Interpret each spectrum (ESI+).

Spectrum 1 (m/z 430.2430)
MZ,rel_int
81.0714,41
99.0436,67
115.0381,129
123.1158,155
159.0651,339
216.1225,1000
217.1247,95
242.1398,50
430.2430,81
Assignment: [M+H]+ of C21H35NO8, probably COC(=O)CCC(=O)OCCN1C(C)(C)CC(OC(=O)CCC(=O)OC)CC1(C)C. Likely class: Carboxylic acids and derivatives. It comes off at 3.9 min.
Annotated peaks: m/z 99.0436 C5H7O2+ | m/z 115.0381 C5H7O3+ (piece *C(=O)CCC(=O)OC) | m/z 123.1158 C9H15+ | m/z 159.0651 C7H11O4+ (piece *CCOC(=O)CCC(=O)OC) | m/z 216.1225 C10H18NO4+ | m/z 242.1398 C12H20NO4+ (loss of C9H16O4) | m/z 430.2430 C21H36NO8+ (precursor)
Chance of each structure for C21H35NO8 [M+H]+: COC(=O)CCC(=O)OCCN1C(C)(C)CC(OC(=O)CCC(=O)OC)CC1(C)C: 0.78 | something else: 0.22

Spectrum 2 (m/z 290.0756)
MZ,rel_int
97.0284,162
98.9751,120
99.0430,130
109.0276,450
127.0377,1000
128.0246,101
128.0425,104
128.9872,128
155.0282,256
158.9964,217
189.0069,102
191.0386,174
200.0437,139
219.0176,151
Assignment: No annotation. It comes off at 0.2 min.

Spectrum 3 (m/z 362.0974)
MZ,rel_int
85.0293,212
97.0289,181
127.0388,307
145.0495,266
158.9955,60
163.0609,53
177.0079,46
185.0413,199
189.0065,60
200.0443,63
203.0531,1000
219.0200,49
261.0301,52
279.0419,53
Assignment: By mass alone: 97.0289 C5H5O2+, 85.0293 C4H5O2+. It comes off at 0.5 min.

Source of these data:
Source given for the study: food metagenome
Acquired on: maXis
Run details: material: food and beverage; extract: ethanol; method: C18 RP-UHPLC, Bruker maXis Impact Q-TOF, positive mode LC-MS/MS
Dataset: Global Foodomics dataset 3500
